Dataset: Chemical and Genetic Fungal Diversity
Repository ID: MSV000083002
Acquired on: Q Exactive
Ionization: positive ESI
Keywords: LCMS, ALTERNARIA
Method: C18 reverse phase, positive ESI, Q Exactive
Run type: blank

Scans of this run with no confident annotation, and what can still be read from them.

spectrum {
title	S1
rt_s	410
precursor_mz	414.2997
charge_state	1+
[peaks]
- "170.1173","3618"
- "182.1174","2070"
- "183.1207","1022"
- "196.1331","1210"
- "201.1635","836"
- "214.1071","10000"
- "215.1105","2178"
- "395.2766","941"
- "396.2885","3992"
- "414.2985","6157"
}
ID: Ion C26H40NO3+, likely [M+H]+ of C26H39NO3; structure open.

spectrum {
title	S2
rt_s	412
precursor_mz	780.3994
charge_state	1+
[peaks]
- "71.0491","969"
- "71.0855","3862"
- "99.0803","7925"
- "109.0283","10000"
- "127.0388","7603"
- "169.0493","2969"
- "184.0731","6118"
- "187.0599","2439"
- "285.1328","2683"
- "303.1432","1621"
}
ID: Small ions: 169.0493 C8H9O4+, 127.0388 C6H7O3+, 109.0283 C6H5O2+, 99.0803 C6H11O+, 71.0855 C5H11+, 71.0491 C4H7O+.

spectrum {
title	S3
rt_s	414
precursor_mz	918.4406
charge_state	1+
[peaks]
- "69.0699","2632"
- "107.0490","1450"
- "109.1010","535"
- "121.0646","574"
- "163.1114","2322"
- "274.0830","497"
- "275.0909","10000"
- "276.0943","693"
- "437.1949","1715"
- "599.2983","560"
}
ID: Small ions: 163.1114 C11H15O+, 121.0646 C8H9O+, 109.1010 C8H13+, 107.0490 C7H7O+, 69.0699 C5H9+.

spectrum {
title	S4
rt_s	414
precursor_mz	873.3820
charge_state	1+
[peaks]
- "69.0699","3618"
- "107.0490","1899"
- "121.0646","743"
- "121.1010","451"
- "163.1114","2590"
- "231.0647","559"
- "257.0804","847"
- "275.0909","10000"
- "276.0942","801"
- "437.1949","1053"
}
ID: Small ions: 163.1114 C11H15O+, 121.0646 C8H9O+, 107.0490 C7H7O+, 69.0699 C5H9+.

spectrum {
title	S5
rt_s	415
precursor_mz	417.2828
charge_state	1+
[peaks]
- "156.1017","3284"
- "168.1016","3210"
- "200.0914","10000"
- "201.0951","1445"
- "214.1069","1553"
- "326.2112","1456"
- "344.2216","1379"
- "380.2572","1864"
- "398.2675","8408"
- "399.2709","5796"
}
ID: Ion C25H38NO4+, likely [M+H]+ of C25H37NO4; structure open. The selected precursor is its M+1 isotope peak. (p = 0.89)

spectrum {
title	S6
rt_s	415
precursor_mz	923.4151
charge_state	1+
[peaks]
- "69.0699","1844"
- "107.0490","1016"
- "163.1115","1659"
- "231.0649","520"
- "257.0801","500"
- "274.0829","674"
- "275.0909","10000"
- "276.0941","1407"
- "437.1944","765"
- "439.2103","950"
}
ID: Small ions: 163.1115 C11H15O+, 107.0490 C7H7O+, 69.0699 C5H9+.

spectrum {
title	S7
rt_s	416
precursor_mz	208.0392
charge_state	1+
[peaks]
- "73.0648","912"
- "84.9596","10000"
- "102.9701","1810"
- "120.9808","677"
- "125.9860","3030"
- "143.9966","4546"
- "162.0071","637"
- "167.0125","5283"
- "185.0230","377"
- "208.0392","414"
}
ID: Likely calcium adduct ion: CaC7H10N3O2+. (p = 0.60)

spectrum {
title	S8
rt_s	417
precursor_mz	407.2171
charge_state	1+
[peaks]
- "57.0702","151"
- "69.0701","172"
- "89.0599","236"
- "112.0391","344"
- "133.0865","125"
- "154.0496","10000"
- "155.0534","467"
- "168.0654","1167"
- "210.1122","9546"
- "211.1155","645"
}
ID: Small ions: 168.0654 C8H10NO3+, 154.0496 C7H8NO3+.

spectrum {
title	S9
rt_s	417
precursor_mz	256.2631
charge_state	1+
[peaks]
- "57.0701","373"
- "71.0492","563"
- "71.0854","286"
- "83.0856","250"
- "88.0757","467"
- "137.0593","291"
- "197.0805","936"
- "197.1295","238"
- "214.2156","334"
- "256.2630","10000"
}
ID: Ion C16H34NO+, likely [M+H]+ of C16H33NO; structure open. (p = 0.89).
Fragment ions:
  m/z 57.0701 C4H9+ loss of C12H25NO
  m/z 71.0492 C4H7O+ loss of C12H27N
  m/z 71.0854 C5H11+ loss of C11H23NO
  m/z 83.0856 C6H11+ loss of C10H23NO
  m/z 88.0757 C4H10NO+ loss of C12H24
  m/z 214.2156 C13H28NO+ loss of C3H6
  m/z 256.2630 C16H34NO+ (precursor)
Chance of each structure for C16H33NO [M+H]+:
  Palmitamide, CCCCCCCCCCCCCCCC(N)=O 0.21
  other 0.79

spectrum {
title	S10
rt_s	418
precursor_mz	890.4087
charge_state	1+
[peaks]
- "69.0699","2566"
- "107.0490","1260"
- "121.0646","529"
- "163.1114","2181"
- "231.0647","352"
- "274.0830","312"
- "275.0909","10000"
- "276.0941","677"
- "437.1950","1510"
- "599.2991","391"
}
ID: Small ions: 163.1114 C11H15O+, 121.0646 C8H9O+, 107.0490 C7H7O+, 69.0699 C5H9+.

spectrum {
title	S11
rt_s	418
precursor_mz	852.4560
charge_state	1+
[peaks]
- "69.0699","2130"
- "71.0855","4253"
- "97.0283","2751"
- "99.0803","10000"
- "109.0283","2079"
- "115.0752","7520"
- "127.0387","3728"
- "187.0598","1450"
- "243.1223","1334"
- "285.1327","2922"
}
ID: Tentative composition C40H70NO18+. This ion alone may not settle the call. (p = 0.68).
Fragment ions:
  m/z 69.0699 C5H9+
  m/z 71.0855 C5H11+
  m/z 97.0283 C5H5O2+
  m/z 99.0803 C6H11O+
  m/z 109.0283 C6H5O2+
  m/z 115.0752 C6H11O2+
  m/z 127.0387 C6H7O3+
  m/z 187.0598 C8H11O5+
  m/z 243.1223 C12H19O5+
  m/z 285.1327 C14H21O6+

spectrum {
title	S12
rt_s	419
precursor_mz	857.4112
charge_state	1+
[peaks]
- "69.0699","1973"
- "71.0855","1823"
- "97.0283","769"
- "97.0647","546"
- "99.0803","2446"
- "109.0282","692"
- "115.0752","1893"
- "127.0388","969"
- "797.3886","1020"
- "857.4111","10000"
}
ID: Tentative composition C40H66NaO18+. This ion alone may not settle the call. (p = 0.73).
Fragment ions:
  m/z 69.0699 C5H9+
  m/z 71.0855 C5H11+
  m/z 97.0283 C5H5O2+
  m/z 97.0647 C6H9O+
  m/z 99.0803 C6H11O+
  m/z 109.0282 C6H5O2+
  m/z 115.0752 C6H11O2+
  m/z 127.0388 C6H7O3+
  m/z 857.4111 C40H66NaO18+ (precursor)

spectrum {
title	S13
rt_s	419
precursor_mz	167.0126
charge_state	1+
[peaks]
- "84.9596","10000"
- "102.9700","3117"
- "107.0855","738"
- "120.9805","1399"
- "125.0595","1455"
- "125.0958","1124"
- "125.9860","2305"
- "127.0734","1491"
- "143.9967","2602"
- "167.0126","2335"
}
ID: Likely inorganic or metal-containing ion. (p = 0.80)

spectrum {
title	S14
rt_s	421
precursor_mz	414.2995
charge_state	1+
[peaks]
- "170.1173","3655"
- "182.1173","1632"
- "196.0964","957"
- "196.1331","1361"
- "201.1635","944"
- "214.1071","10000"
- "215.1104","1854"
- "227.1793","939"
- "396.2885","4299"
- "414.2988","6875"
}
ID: Ion C26H40NO3+, likely [M+H]+ of C26H39NO3; structure open.

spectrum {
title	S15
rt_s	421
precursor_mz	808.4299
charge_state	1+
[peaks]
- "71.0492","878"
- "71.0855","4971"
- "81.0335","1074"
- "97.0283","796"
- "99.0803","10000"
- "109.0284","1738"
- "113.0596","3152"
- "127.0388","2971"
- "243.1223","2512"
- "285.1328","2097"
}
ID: Tentative composition C38H66NO17+. (p = 0.63).
Fragment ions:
  m/z 71.0492 C4H7O+
  m/z 71.0855 C5H11+
  m/z 81.0335 C5H5O+
  m/z 97.0283 C5H5O2+
  m/z 99.0803 C6H11O+
  m/z 109.0284 C6H5O2+
  m/z 113.0596 C6H9O2+
  m/z 127.0388 C6H7O3+
  m/z 243.1223 C12H19O5+
  m/z 285.1328 C14H21O6+

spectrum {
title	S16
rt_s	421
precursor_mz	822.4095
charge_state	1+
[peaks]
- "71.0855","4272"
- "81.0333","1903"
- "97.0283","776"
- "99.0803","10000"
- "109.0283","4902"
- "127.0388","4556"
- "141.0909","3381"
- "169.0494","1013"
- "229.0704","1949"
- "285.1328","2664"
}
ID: Ion C38H64NO18+, likely [M+NH4]+ of C38H60O18; structure open. (p = 0.77).
Fragment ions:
  m/z 71.0855 C5H11+
  m/z 81.0333 C5H5O+
  m/z 97.0283 C5H5O2+
  m/z 99.0803 C6H11O+
  m/z 109.0283 C6H5O2+
  m/z 127.0388 C6H7O3+
  m/z 141.0909 C8H13O2+
  m/z 169.0494 C8H9O4+
  m/z 229.0704 C10H13O6+
  m/z 285.1328 C14H21O6+

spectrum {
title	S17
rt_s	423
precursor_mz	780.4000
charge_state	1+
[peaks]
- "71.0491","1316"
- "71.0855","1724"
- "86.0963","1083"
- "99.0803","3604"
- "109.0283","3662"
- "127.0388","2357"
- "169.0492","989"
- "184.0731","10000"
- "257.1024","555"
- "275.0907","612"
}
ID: Small ions: 127.0388 C6H7O3+, 109.0283 C6H5O2+, 99.0803 C6H11O+, 86.0963 C5H12N+, 71.0855 C5H11+, 71.0491 C4H7O+.

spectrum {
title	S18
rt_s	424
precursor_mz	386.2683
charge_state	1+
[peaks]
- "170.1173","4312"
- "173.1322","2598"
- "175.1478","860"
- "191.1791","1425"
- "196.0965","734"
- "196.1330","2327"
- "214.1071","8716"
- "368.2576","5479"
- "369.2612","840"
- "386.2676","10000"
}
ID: Ion C24H36NO3+, likely [M+H]+ of C24H35NO3; structure open. (p = 0.92).
Fragment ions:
  m/z 170.1173 C9H16NO2+
  m/z 173.1322 C13H17+
  m/z 175.1478 C13H19+
  m/z 191.1791 C14H23+ loss of C10H13NO3
  m/z 196.0965 C10H14NO3+ loss of C14H22
  m/z 196.1330 C11H18NO2+ loss of C13H18O
  m/z 368.2576 C24H34NO2+ loss of H2O
  m/z 386.2676 C24H36NO3+ (precursor)

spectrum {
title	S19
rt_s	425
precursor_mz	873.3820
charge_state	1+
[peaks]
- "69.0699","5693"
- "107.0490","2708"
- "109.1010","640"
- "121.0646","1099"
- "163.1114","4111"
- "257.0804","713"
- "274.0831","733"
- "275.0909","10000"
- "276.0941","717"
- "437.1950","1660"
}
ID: Small ions: 163.1114 C11H15O+, 121.0646 C8H9O+, 109.1010 C8H13+, 107.0490 C7H7O+, 69.0699 C5H9+.

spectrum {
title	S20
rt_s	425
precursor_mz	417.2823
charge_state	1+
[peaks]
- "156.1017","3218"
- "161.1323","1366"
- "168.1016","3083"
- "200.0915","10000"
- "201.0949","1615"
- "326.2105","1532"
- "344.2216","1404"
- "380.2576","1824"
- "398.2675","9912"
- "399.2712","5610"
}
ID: Ion C25H38NO4+, likely [M+H]+ of C25H37NO4; structure open. The selected precursor is its M+1 isotope peak. (p = 0.90)

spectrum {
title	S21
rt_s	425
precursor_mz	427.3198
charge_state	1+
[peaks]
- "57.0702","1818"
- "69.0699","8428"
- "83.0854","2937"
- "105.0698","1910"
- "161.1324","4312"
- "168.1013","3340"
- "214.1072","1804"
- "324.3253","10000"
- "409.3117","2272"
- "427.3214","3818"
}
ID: Ion formula C28H43O3+; adduct and structure open. This scan alone may not settle the call. (p = 0.97).
Fragment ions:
  m/z 57.0702 C4H9+
  m/z 69.0699 C5H9+
  m/z 83.0854 C6H11+
  m/z 105.0698 C8H9+
  m/z 161.1324 C12H17+
  m/z 427.3214 C28H43O3+ (precursor)

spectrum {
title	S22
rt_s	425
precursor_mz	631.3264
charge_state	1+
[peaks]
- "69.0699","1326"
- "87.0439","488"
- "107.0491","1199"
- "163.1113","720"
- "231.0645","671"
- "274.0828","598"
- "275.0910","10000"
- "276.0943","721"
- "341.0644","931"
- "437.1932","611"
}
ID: Small ions: 163.1113 C11H15O+, 107.0491 C7H7O+, 69.0699 C5H9+.

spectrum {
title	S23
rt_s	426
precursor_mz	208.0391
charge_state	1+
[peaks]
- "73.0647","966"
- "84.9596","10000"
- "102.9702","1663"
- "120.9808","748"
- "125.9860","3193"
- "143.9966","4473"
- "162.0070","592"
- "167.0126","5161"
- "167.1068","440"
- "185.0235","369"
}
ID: Likely calcium adduct ion: CaC7H10N3O2+. This scan alone may not settle the call. (p = 0.79)

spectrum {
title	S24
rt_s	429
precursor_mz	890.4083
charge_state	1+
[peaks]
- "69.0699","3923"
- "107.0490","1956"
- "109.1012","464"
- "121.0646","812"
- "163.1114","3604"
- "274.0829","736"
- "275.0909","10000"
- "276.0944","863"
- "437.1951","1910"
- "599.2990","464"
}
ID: Small ions: 163.1114 C11H15O+, 121.0646 C8H9O+, 107.0490 C7H7O+, 69.0699 C5H9+.

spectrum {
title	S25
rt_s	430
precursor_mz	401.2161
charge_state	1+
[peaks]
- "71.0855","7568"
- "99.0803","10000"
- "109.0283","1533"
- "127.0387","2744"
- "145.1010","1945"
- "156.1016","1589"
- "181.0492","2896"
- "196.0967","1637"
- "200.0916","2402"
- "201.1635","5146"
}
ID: Ion C20H33O8+, likely [M+H]+ of C20H32O8; structure open. (p = 0.71).
Fragment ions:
  m/z 71.0855 C5H11+
  m/z 99.0803 C6H11O+
  m/z 109.0283 C6H5O2+
  m/z 127.0387 C6H7O3+
  m/z 145.1010 C11H13+
  m/z 181.0492 C9H9O4+
  m/z 201.1635 C15H21+

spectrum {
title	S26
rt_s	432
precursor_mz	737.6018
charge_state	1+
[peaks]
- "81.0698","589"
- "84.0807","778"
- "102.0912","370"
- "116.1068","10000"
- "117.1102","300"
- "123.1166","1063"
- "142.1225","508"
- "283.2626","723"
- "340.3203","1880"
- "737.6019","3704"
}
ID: Candidate ion formulas, none certain: C43H81N2O7+ (89% of fragment height). Assuming C43H81N2O7+: assigned ions: 340.3203 C21H42NO2+, 283.2626 C18H35O2+, 142.1225 C8H16NO+, 123.1166 C9H15+, 116.1068 C6H14NO+, 84.0807 C5H10N+, 81.0698 C6H9+.

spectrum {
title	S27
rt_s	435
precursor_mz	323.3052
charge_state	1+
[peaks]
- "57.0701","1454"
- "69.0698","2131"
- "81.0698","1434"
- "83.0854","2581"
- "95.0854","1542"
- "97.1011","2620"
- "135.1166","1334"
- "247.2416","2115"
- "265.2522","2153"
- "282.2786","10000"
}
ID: Tentative composition C20H39N2O+. This ion alone may not settle the call. (p = 0.82).
Fragment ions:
  m/z 57.0701 C4H9+
  m/z 69.0698 C5H9+
  m/z 81.0698 C6H9+
  m/z 83.0854 C6H11+
  m/z 95.0854 C7H11+
  m/z 97.1011 C7H13+
  m/z 135.1166 C10H15+ loss of C10H24N2O
  m/z 247.2416 C18H31+ loss of C2H8N2O
  m/z 265.2522 C18H33O+ loss of C2H6N2
  m/z 282.2786 C18H36NO+ loss of C2H3N

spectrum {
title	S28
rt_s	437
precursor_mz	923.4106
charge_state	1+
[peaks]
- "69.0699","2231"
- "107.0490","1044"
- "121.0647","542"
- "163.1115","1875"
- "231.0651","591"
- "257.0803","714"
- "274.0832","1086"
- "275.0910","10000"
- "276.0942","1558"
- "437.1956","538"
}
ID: Small ions: 163.1115 C11H15O+, 121.0647 C8H9O+, 107.0490 C7H7O+, 69.0699 C5H9+.

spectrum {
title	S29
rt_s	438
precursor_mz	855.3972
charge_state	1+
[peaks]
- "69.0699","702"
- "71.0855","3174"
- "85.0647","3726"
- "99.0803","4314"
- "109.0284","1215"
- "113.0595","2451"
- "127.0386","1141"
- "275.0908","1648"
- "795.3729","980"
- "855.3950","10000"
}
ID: Small ions: 127.0386 C6H7O3+, 113.0595 C6H9O2+, 109.0284 C6H5O2+, 99.0803 C6H11O+, 85.0647 C5H9O+, 71.0855 C5H11+, 69.0699 C5H9+.

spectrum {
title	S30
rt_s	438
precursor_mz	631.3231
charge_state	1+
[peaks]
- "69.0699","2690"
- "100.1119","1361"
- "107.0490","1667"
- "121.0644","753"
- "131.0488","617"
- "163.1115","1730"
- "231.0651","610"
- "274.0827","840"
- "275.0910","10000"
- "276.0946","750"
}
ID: Small ions: 163.1115 C11H15O+, 121.0644 C8H9O+, 107.0490 C7H7O+, 100.1119 C6H14N+, 69.0699 C5H9+.

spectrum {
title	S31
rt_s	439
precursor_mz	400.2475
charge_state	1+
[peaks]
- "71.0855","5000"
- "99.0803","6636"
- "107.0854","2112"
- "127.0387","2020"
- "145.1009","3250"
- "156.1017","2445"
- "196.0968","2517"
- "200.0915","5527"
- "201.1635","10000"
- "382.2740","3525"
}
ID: Ion C24H34NO4+, likely [M+H]+ of C24H33NO4; structure open. (p = 0.86).
Fragment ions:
  m/z 71.0855 C5H11+
  m/z 99.0803 C6H11O+
  m/z 107.0854 C8H11+
  m/z 127.0387 C6H7O3+
  m/z 145.1009 C11H13+
  m/z 156.1017 C8H14NO2+
  m/z 196.0968 C10H14NO3+
  m/z 200.0915 C9H14NO4+
  m/z 201.1635 C15H21+ loss of C9H13NO4
Chance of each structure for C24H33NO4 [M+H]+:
  CC=CC=CC1C=CC2CC(C)CCC2C1(C)C(=O)C1C(=O)NC(C(C)O)C1=O 0.29
  CC=CC=CC1C=CC2CC(C)CCC2C1(C)C(O)=C1C(=O)C(CO)N(C)C1=O 0.20
  other 0.51

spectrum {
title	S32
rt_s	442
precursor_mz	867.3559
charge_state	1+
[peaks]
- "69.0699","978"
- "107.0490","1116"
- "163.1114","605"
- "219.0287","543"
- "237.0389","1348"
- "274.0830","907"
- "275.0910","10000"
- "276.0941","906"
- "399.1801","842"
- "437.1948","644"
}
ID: Small ions: 163.1114 C11H15O+, 107.0490 C7H7O+, 69.0699 C5H9+.

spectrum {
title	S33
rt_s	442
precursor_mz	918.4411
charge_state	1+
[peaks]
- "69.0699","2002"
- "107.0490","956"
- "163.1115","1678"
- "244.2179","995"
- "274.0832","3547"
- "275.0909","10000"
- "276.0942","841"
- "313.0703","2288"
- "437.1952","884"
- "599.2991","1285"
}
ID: Small ions: 163.1115 C11H15O+, 107.0490 C7H7O+, 69.0699 C5H9+.

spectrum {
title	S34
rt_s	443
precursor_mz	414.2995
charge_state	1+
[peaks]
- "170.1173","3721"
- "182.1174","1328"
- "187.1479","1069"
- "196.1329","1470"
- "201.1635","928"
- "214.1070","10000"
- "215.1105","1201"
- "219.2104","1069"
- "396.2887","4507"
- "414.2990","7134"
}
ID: Ion C26H40NO3+, likely [M+H]+ of C26H39NO3; structure open. (p = 0.99).
Fragment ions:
  m/z 170.1173 C9H16NO2+
  m/z 182.1174 C10H16NO2+
  m/z 187.1479 C14H19+
  m/z 196.1329 C11H18NO2+
  m/z 201.1635 C15H21+
  m/z 219.2104 C16H27+ loss of C10H13NO3
  m/z 396.2887 C26H38NO2+ loss of H2O
  m/z 414.2990 C26H40NO3+ (precursor)
Chance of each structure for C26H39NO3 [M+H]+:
  CC=C(C)C1C=CC2CC(C)CC(C)C2C1C(O)=C1C(=O)C(C(C)CC)N(C)C1=O 0.28
  Trichobotrysin E, CC=C(C)C1C(C)=CC2CCCC(C)C2C1C(O)=C1C(=O)C(C(C)CC)N(C)C1=O 0.17
  other 0.55
